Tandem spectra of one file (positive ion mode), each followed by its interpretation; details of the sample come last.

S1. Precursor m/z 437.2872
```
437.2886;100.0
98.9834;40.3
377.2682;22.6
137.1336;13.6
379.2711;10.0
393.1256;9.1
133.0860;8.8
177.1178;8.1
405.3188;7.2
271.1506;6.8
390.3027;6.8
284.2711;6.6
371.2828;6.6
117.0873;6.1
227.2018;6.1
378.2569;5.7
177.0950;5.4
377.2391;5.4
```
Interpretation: Tentative composition C23H42NaO6+. This scan alone may not settle the call. Elutes at 7.3 min.

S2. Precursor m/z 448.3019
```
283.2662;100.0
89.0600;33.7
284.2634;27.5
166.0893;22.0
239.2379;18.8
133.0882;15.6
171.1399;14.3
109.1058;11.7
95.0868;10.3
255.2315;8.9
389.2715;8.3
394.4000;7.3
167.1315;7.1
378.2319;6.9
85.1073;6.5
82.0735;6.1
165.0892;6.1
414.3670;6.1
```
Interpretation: By mass alone: 89.0600 C4H9O2+. Commonly read as 89.0600 (polyethylene glycol unit), though other structures fit. Elutes at 7.4 min.

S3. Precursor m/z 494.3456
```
309.2776;100.0 (C20H37O2+)
133.0858;64.7
89.0597;52.0
177.1105;42.3
255.2318;39.2 (C16H31O2+)
124.0816;21.2
310.2815;18.8
221.1413;14.2
309.1820;12.4
131.0688;12.0
111.0803;10.5 (C7H11O+)
120.0813;10.5 (C8H10N+)
460.3911;9.9
97.1036;8.5
475.3712;8.2
308.2703;7.8
87.0375;7.6
299.2654;7.4
```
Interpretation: Tentative composition C28H48NO6+. This scan alone may not settle the call. Estimated probability 0.78. Elutes at 7.5 min.

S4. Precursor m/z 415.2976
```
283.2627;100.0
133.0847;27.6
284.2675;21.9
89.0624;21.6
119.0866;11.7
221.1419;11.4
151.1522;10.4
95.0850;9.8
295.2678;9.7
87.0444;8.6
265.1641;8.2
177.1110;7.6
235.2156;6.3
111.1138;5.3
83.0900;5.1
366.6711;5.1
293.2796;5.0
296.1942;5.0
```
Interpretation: By mass alone: 95.0850 C7H11+, 87.0444 C4H7O2+. Elutes at 7.5 min.

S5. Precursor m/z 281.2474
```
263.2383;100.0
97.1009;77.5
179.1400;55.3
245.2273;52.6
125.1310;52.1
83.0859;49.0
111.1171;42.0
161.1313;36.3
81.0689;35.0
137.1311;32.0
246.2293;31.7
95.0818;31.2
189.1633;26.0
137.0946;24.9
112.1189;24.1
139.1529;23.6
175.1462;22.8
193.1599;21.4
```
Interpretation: Ion formula C18H33O2+; adduct and structure open. This scan alone may not settle the call. Elutes at 7.3 min.

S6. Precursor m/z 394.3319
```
132.1019;100.0 (C6H14NO2+)
86.0968;62.8 (C5H12N+)
394.3316;22.2 (precursor)
348.3221;9.8
133.1039;5.9
349.3261;5.3
159.1173;4.4 (C12H15+)
109.1026;4.3
81.0722;3.9
190.1687;3.8
87.0989;3.6
```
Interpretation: A weak lead: FA 18:2 amide of leucine, C24H43NO3, [M+H]+. This scan alone may not settle the call. Estimated probability 0.69. Elutes at 7.3 min.

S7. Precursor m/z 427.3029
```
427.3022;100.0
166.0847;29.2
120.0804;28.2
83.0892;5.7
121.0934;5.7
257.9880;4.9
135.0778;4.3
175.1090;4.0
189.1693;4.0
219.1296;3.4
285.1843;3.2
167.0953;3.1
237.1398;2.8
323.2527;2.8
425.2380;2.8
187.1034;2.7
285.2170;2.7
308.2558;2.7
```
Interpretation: By mass alone: 120.0804 C8H10N+. Commonly read as 120.0804 (phenylalanine immonium), though other structures fit. Elutes at 7.3 min.

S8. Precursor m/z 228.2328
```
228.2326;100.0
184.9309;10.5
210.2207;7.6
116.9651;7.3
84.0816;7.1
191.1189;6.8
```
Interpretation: Tentative composition C14H30NO+. Elutes at 7.2 min.

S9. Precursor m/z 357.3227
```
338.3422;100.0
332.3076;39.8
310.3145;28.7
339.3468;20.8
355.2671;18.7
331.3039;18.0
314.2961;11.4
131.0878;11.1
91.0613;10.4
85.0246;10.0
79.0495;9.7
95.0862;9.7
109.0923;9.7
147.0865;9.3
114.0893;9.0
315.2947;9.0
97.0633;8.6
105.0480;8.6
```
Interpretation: By mass alone: 95.0862 C7H11+. Elutes at 7.2 min.

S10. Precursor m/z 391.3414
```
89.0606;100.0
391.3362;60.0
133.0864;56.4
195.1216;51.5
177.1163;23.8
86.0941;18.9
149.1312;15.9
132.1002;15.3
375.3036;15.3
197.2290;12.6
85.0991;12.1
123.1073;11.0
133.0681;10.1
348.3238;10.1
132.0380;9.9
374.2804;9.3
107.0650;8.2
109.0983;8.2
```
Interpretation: By mass alone: 89.0606 C4H9O2+. Commonly read as 89.0606 (polyethylene glycol unit), though other structures fit. Elutes at 7.3 min.

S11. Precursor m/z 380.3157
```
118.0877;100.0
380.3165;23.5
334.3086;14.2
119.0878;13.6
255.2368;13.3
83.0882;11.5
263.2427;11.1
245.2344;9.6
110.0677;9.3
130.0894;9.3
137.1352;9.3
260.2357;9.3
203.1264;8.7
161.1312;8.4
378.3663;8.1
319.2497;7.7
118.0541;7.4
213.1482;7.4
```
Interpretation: Ion formula C23H42NO3+; adduct and structure open. Elutes at 7.1 min.

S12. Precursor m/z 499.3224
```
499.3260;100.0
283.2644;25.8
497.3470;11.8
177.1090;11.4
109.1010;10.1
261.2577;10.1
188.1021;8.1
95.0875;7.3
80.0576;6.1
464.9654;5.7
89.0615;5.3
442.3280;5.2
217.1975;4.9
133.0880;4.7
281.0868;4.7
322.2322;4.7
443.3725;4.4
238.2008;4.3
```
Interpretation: By mass alone: 109.1010 C8H13+. Elutes at 7.4 min.

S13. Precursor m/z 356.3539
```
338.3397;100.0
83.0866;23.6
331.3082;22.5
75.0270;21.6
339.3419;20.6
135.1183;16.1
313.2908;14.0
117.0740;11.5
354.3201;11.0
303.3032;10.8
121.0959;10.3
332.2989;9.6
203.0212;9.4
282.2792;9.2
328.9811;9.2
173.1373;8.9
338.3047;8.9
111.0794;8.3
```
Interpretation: Tentative composition C22H46NO2+. Elutes at 7.1 min.

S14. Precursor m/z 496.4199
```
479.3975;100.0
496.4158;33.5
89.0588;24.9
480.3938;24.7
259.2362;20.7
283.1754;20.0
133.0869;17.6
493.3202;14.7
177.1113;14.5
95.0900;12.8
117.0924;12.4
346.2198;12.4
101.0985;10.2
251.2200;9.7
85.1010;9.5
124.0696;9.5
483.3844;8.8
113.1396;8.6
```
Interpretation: C26H58NO7+; most likely C26H54O7 as [M+NH4]+. No structure assigned. Elutes at 7.3 min.

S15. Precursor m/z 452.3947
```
435.3694;100.0 (C24H51O6+)
436.3744;21.4
89.0568;20.6
239.1504;17.6
133.0869;15.1
85.1006;12.1 (C6H13+)
113.1324;12.1 (C8H17+)
98.9893;11.3
452.3956;11.0 (precursor)
333.2792;8.9
111.1147;8.5
337.1949;8.1
177.1114;7.9
450.2991;7.9
256.1740;6.8
153.1367;6.6
231.8378;6.6
116.9955;6.4
```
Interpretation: C24H54NO6+; most likely C24H50O6 as [M+NH4]+. No structure assigned. Likely class: Organooxygen compounds. This scan alone may not settle the call. Estimated probability 0.91. Elutes at 7.3 min.
Candidates for C24H50O6 [M+NH4]+, with the chance of each: CCCCCCCCCCCCCCOCCOCCOCCOCCOCCO 47% | none of these 53%

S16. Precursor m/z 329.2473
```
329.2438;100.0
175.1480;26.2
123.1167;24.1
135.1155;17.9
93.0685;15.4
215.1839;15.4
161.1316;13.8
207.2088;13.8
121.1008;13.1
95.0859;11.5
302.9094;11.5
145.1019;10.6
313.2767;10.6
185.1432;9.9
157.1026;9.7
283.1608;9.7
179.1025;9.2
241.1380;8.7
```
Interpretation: Tentative formulas, best first: C22H33O2+ 0.86. Top candidate: [M+H]+ of C22H32O2. Assuming C22H33O2+: fragment formulas: 175.1480 C13H19+, 161.1316 C12H17+, 135.1155 C10H15+, 123.1167 C9H15+, 121.1008 C9H13+, 95.0859 C7H11+. Elutes at 7.2 min.

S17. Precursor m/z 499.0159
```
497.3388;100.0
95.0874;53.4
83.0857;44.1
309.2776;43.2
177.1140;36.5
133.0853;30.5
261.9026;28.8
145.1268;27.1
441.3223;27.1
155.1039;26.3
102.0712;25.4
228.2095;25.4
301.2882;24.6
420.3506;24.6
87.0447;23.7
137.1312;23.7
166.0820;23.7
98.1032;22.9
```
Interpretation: By mass alone: 87.0447 C4H7O2+, 83.0857 C6H11+. Elutes at 7.5 min.

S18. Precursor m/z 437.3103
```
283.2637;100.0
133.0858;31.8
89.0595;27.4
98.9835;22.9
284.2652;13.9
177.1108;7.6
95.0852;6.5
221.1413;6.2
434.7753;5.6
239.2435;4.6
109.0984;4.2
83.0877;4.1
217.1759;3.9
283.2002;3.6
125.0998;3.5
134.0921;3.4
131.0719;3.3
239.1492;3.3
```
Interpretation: Tentative formulas, best first: C22H45O8+ 0.42. By mass alone: 95.0852 C7H11+, 89.0595 C4H9O2+. Commonly read as 89.0595 (polyethylene glycol unit), though other structures fit. Elutes at 7.4 min.

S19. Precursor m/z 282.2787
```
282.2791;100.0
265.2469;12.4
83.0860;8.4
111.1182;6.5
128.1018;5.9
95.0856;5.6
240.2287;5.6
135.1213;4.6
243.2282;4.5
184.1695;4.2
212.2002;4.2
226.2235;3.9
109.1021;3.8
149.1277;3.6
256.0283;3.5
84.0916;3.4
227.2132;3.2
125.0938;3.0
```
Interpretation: Ion formula C18H36NO+; adduct and structure open. Elutes at 7.2 min.

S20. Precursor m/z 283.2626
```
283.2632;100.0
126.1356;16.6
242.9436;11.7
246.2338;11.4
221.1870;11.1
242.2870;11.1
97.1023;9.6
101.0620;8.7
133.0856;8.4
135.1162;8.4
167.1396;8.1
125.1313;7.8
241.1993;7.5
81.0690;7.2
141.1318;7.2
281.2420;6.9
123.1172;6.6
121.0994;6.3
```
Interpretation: Tentative composition C18H35O2+. Elutes at 7.4 min.

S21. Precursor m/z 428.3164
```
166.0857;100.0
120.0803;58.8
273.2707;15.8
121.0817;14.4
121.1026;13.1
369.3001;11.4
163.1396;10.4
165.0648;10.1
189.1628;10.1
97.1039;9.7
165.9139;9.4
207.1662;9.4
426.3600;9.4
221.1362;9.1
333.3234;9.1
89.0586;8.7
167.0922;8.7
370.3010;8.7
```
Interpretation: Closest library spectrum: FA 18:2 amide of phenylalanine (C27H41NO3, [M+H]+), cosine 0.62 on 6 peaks; too weak to name it. By mass alone: 120.0803 C8H10N+, 89.0586 C4H9O2+. Commonly read as 120.0803 (phenylalanine immonium), though other structures fit. Elutes at 7.3 min.

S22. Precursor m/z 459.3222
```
283.2625;100.0 (C18H35O2+)
457.3499;27.7
284.2675;22.1
89.0602;13.8
133.0852;12.6
177.1116;10.9
134.0878;4.6
221.1382;3.4
353.2174;3.0
```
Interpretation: Tentative composition C27H43N2O4+. This scan alone may not settle the call. Estimated probability 0.71. Elutes at 7.4 min.

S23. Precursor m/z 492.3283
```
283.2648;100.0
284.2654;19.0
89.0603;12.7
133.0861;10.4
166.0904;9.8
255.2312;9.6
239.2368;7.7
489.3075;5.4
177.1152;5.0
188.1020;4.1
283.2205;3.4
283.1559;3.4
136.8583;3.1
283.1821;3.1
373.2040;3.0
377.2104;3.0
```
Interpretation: Tentative composition C28H46NO6+. This scan alone may not settle the call. Elutes at 7.4 min.

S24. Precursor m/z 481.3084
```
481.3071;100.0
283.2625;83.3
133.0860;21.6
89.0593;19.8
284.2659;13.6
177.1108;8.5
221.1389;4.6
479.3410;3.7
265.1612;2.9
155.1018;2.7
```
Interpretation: By mass alone: 89.0593 C4H9O2+. Commonly read as 89.0593 (polyethylene glycol unit), though other structures fit. Elutes at 7.4 min.

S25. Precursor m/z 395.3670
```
395.3678;100.0 (precursor)
145.1006;14.5 (C11H13+)
133.1005;12.7
159.1188;11.5
81.0704;11.1 (C6H9+)
147.1201;7.5
97.1016;5.1 (C7H13+)
289.2912;4.5
255.2120;4.4
199.1454;4.2
131.0869;4.1
119.0873;3.7
161.1298;3.4
123.1176;3.3 (C9H15+)
95.0859;3.2 (C7H11+)
247.2428;3.0 (C18H31+)
241.1963;3.0
275.2731;2.9 (C20H35+)
```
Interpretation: Tentative composition C29H47+. Estimated probability 0.88. Elutes at 7.1 min.
Candidates, with the chance of each: Ikshusterol, CCC(CCC(C)C1CCC2C3C(O)C=C4CC(O)CCC4(C)C3CCC12C)C(C)C as [M+H-2H2O]+ 19% | Stigmast-4-ene-3,6-diol, CCC(CCC(C)C1CCC2C3CC(O)C4=CC(O)CCC4(C)C3CCC12C)C(C)C as [M+H-2H2O]+ 4% | CCC(CCC(C)C1CCC2C3C=CC4=CC=CCC4(C)C3CCC12C)C(C)C as [M+H]+ 4% | none of these 73%

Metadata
Source: Homo sapiens
MS platform: maXis
Preparation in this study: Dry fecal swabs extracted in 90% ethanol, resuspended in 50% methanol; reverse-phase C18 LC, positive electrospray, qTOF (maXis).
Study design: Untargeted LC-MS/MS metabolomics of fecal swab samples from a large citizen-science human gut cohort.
Clinical group: unhealthy (not otherwise specified)
Material: feces
Extract: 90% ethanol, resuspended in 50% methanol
Dataset: AmericanGut3K dataset
Tags: Fecal
